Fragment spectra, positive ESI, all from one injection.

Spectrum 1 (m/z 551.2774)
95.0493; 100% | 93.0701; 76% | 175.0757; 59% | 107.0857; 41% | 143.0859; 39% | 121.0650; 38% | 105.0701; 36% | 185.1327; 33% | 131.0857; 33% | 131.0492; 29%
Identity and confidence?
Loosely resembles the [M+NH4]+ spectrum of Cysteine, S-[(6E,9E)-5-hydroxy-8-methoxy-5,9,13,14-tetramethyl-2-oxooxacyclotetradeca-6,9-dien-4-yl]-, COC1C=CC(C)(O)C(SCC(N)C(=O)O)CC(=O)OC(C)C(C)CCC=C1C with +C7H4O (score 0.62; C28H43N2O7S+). Ranked ion formulas (unconfirmed): C29H44O8P+ (100% of fragment height). Small ions: 143.0859 C11H11+, 131.0857 C10H11+, 121.0650 C8H9O+, 107.0857 C8H11+, 105.0701 C8H9+, 95.0493 C6H7O+, 93.0701 C7H9+. Retention 8.7 min.

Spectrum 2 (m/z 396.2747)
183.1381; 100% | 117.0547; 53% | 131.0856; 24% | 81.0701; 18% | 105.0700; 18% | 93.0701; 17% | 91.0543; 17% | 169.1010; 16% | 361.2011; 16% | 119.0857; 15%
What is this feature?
Ion C22H38NO5+, likely [M+NH4]+ of C22H34O5; structure open. Retention 8.3 min.
Peak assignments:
- 81.0701: C6H9+
- 91.0543: C7H7+
- 93.0701: C7H9+
- 105.0700: C8H9+
- 117.0547: C5H9O3+
- 119.0857: C9H11+
- 131.0856: C10H11+
- 169.1010: C13H13+
- 183.1381: C11H19O2+

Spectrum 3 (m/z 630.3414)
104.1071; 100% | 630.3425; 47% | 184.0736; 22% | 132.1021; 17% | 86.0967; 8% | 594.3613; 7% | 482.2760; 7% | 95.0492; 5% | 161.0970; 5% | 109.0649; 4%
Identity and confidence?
Ranked ion formulas (unconfirmed): C31H53NO10P+ (80% of fragment height). Small ions: 132.1021 C6H14NO2+, 104.1071 C5H14NO+, 86.0967 C5H12N+. Retention 8.3 min.

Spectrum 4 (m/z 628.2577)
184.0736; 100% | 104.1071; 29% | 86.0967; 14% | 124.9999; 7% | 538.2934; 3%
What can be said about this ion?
Small ions: 104.1071 C5H14NO+, 86.0967 C5H12N+. Retention 8.7 min.

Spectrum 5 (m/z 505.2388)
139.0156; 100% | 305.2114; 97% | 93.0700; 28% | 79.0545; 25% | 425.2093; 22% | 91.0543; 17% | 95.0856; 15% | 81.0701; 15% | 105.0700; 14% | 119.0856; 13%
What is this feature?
Small ions: 119.0856 C9H11+, 105.0700 C8H9+, 95.0856 C7H11+, 93.0700 C7H9+, 91.0543 C7H7+, 81.0701 C6H9+, 79.0545 C6H7+. Retention 8.6 min.

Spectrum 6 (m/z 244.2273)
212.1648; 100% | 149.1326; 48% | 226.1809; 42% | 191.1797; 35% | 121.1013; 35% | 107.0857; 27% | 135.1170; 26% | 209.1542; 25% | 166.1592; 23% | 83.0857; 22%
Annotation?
Composition C14H30NO2+; not identified further. Retention 8.2 min.
Peak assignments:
- 83.0857: C6H11+
- 107.0857: C8H11+
- 149.1326: C11H17+ (loss of C3H13NO2)
- 166.1592: C11H20N+ (loss of C3H10O2)
- 191.1797: C14H23+ (loss of 2 H2O + NH3)

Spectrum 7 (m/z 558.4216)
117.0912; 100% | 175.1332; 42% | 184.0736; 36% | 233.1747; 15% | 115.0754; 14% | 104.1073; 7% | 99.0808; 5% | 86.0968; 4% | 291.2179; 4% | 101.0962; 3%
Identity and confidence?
Small ions: 117.0912 C6H13O2+, 115.0754 C6H11O2+, 104.1073 C5H14NO+. Retention 8.3 min.

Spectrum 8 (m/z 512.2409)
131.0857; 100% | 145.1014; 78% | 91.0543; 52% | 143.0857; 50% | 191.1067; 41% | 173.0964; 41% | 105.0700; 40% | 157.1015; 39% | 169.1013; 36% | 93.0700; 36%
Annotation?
Ranked ion formulas (unconfirmed): C25H39NO8P+ (100% of fragment height). The first would be C25H38NO8P as [M+H]+. Under C25H39NO8P+: assigned ions: 191.1067 C12H15O2+, 173.0964 C12H13O+, 169.1013 C13H13+, 157.1015 C12H13+, 145.1014 C11H13+, 143.0857 C11H11+, 131.0857 C10H11+, 105.0700 C8H9+, 93.0700 C7H9+, 91.0543 C7H7+. Retention 8.4 min.

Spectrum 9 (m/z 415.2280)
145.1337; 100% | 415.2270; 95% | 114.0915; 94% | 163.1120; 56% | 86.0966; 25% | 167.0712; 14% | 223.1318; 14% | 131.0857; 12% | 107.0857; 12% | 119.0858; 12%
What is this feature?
Small ions: 163.1120 C11H15O+, 145.1337 C7H17N2O+, 131.0857 C10H11+, 119.0858 C9H11+, 114.0915 C6H12NO+, 107.0857 C8H11+, 86.0966 C5H12N+. Retention 8.7 min.

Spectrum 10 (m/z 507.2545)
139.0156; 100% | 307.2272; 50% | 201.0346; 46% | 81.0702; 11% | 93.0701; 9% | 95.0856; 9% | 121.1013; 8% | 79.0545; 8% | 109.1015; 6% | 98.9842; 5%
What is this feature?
Small ions: 109.1015 C8H13+, 95.0856 C7H11+, 93.0701 C7H9+, 81.0702 C6H9+, 79.0545 C6H7+. Retention 8.7 min.

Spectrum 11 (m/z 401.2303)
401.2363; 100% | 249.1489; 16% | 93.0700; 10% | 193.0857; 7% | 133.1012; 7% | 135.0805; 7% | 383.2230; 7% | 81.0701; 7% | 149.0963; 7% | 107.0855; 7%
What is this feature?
Small ions: 149.0963 C10H13O+, 135.0805 C9H11O+, 107.0855 C8H11+, 93.0700 C7H9+, 81.0701 C6H9+. Retention 8.3 min.

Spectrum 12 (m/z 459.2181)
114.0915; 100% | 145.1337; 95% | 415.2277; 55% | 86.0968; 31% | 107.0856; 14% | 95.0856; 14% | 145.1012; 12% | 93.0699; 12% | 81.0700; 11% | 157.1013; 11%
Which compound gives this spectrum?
Tentative composition C23H37Cl2N2O3+. Retention 8.6 min.
Peak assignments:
- 81.0700: C6H9+
- 86.0968: C5H12N+
- 93.0699: C7H9+
- 95.0856: C7H11+
- 107.0856: C8H11+
- 114.0915: C6H12NO+
- 145.1012: C11H13+
- 145.1337: C7H17N2O+
- 157.1013: C12H13+
- 415.2277: C22H37Cl2N2O+ (loss of CO2)

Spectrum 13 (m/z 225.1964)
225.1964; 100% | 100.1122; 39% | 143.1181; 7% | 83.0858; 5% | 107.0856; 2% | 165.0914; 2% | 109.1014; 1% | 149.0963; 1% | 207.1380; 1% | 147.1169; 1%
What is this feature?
[M+H]+ of C13H24N2O, probably Dicyclohexylurea, O=C(NC1CCCCC1)NC1CCCCC1. Retention 8.5 min.
Peak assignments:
- 83.0858: C6H11+
- 100.1122: C6H14N+
- 107.0856: C8H11+
- 143.1181: C7H15N2O+ (loss of C6H10)
- 225.1964: precursor
Possible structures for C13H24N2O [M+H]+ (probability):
- Dicyclohexylurea, O=C(NC1CCCCC1)NC1CCCCC1: 0.71
- other: 0.29

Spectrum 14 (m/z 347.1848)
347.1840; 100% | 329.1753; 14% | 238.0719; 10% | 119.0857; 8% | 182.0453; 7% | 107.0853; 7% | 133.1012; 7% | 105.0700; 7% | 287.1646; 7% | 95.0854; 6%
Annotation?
Tentative composition C20H27O5+. Retention 8.3 min.
Peak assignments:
- 95.0854: C7H11+
- 105.0700: C8H9+
- 107.0853: C8H11+
- 119.0857: C9H11+
- 287.1646: C18H23O3+ (loss of C2H4O2)
- 329.1753: C20H25O4+ (loss of H2O)
- 347.1840: precursor

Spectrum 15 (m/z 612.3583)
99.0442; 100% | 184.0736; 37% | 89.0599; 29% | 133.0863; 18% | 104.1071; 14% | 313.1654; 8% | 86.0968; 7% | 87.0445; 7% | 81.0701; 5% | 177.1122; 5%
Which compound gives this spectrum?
Ranked ion formulas (unconfirmed): C32H54NO8S+ (100% of fragment height). Small ions: 104.1071 C5H14NO+, 99.0442 C5H7O2+, 89.0599 C4H9O2+, 87.0445 C4H7O2+, 86.0968 C5H12N+. Retention 8.3 min.

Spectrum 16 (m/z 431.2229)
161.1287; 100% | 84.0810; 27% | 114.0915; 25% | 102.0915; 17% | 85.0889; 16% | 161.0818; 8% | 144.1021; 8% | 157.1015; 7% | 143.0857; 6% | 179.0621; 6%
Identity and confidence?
Ranked ion formulas (unconfirmed): C22H37Cl2N2O2+ (92% of fragment height). Small ions: 161.1287 C7H17N2O2+, 157.1015 C12H13+, 144.1021 C7H14NO2+, 143.0857 C11H11+, 114.0915 C6H12NO+, 102.0915 C5H12NO+, 84.0810 C5H10N+. Retention 8.7 min.

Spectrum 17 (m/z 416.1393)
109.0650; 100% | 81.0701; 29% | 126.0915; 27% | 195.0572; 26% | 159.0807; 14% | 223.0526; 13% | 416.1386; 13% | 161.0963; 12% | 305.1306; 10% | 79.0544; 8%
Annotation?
Tentative composition C20H28Cl2NO4+. Retention 8.8 min.
Peak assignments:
- 79.0544: C6H7+
- 81.0701: C6H9+
- 109.0650: C7H9O+
- 126.0915: C7H12NO+
- 159.0807: C11H11O+
- 161.0963: C11H13O+
- 195.0572: C11H12ClO+
- 223.0526: C12H12ClO2+
- 305.1306: C18H22ClO2+
- 416.1386: precursor

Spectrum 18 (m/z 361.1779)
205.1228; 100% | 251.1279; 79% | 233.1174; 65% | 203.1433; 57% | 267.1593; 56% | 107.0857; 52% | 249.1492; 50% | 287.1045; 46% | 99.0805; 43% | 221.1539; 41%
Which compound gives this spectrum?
Ranked ion formulas (unconfirmed): C17H30O6P+ (96% of fragment height). The first would be C17H29O6P as [M+H]+. Under C17H30O6P+: fragment formulas: 287.1045 C13H20O5P+, 249.1492 C15H21O3+, 233.1174 C14H17O3+, 221.1539 C14H21O2+, 205.1228 C13H17O2+, 203.1433 C14H19O+, 107.0857 C8H11+, 99.0805 C6H11O+. Retention 8.7 min.

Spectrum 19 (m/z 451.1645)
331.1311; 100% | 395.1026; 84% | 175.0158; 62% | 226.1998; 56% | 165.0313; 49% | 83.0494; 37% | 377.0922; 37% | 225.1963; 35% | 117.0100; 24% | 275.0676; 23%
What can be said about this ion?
Losses from the precursor: C4H8 to 395.1026. Small ions: 83.0494 C5H7O+. Retention 8.4 min.

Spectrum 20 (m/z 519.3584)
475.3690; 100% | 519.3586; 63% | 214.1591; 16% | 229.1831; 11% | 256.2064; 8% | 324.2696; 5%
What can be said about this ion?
Ion C33H47N2O3+, likely [M+H]+ of C33H46N2O3; structure open. Retention 8.2 min.
Peak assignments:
- 214.1591: C15H20N+
- 229.1831: C16H23N+•
- 256.2064: C18H26N+
- 324.2696: C23H34N+
- 475.3690: C32H47N2O+ (loss of CO2)
- 519.3586: precursor

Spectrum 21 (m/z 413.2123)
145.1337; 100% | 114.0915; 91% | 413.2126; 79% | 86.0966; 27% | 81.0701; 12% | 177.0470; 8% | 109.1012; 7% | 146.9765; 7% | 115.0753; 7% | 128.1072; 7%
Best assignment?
Small ions: 145.1337 C7H17N2O+, 128.1072 C7H14NO+, 115.0753 C6H11O2+, 114.0915 C6H12NO+, 109.1012 C8H13+, 86.0966 C5H12N+, 81.0701 C6H9+. Retention 8.2 min.

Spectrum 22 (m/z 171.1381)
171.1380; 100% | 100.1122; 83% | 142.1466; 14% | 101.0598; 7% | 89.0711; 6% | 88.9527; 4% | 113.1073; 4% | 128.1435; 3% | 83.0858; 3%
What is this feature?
Ion C10H19O2+, likely [M+H]+ of C10H18O2; structure open. Retention 8.5 min.

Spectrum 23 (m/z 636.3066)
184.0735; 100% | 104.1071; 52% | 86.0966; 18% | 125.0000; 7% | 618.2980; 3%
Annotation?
Small ions: 104.1071 C5H14NO+, 86.0966 C5H12N+. Retention 8.3 min.

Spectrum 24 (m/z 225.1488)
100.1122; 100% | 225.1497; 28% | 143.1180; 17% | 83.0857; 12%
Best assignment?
Composition C13H21O3+; not identified further. A better scan would help confirm this. Retention 8.5 min.

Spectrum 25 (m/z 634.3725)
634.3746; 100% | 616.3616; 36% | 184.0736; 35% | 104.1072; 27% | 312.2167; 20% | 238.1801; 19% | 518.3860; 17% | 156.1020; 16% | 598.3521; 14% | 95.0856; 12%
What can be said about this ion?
Ranked ion formulas (unconfirmed): C33H57KNO8+ (100% of fragment height). Losses from the precursor: H2O to 616.3616, 2 H2O to 598.3521. Small ions: 156.1020 C8H14NO2+, 104.1072 C5H14NO+, 95.0856 C7H11+. Retention 8.3 min.

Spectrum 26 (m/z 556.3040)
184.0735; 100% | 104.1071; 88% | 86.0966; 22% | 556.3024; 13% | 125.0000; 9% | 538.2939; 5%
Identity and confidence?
Ion C28H47NO8P+, likely [M+H]+ of C28H46NO8P; structure open. Class: Glycerophospholipids. Retention 8.2 min.
Peak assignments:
- 86.0966: C5H12N+
- 104.1071: C5H14NO+
- 125.0000: C2H6O4P+
- 184.0735: C5H15NO4P+
- 538.2939: C28H45NO7P+ (loss of H2O)
- 556.3024: precursor

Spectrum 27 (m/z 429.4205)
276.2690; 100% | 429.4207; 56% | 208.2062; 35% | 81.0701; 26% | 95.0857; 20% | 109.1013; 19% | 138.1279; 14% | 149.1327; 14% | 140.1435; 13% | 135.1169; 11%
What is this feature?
[M+H]+ of C29H52N2; a weak lead is CC(C)=CCNCCCCN(CC=C(C)C)CC1C(C)=CCC2C(C)(C)CCCC12C or something close to it. Retention 8.2 min.
Peak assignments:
- 81.0701: C6H9+
- 95.0857: C7H11+
- 109.1013: C8H13+
- 135.1169: C10H15+
- 138.1279: C9H16N+
- 140.1435: C9H18N+
- 149.1327: C11H17+
- 208.2062: C14H26N+
- 276.2690: C19H34N+
- 429.4207: precursor
Possible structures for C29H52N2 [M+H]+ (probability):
- CC(C)=CCNCCCCN(CC=C(C)C)CC1C(C)=CCC2C(C)(C)CCCC12C: 0.19
- CC(C)=CCCC(C)=CCCC(C)=CCNCCCCNCC=C(C)CCC=C(C)C (in silico): 0.10
- other: 0.71

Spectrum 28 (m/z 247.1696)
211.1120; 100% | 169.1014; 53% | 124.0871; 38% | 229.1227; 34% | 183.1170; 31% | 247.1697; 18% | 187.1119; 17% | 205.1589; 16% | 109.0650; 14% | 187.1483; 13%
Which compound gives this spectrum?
Composition C16H23O2+; not identified further. Retention 8.5 min.

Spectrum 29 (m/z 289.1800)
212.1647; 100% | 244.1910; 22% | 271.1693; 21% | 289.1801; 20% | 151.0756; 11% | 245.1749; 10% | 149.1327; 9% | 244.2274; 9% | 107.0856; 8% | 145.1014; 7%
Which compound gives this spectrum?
Composition C18H25O3+; not identified further. Much of the strong signal is not assigned to this ion. Retention 8.1 min.

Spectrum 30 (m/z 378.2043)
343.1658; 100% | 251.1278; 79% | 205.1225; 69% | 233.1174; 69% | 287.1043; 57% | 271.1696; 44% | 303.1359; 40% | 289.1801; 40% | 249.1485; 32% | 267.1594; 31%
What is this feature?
Tentative composition C18H33ClNO5+. Retention 8.5 min.
Peak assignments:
- 205.1225: C13H17O2+
- 249.1485: C15H21O3+
- 267.1594: C15H23O4+
- 303.1359: C15H24ClO4+ (loss of C3H9NO)

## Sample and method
Source given for the study: Ocean Environmental Samples
Mass spectrometer: Q Exactive
Study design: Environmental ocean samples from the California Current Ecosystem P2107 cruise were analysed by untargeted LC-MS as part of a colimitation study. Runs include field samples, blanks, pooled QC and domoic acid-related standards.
Method: Q Exactive
Dataset: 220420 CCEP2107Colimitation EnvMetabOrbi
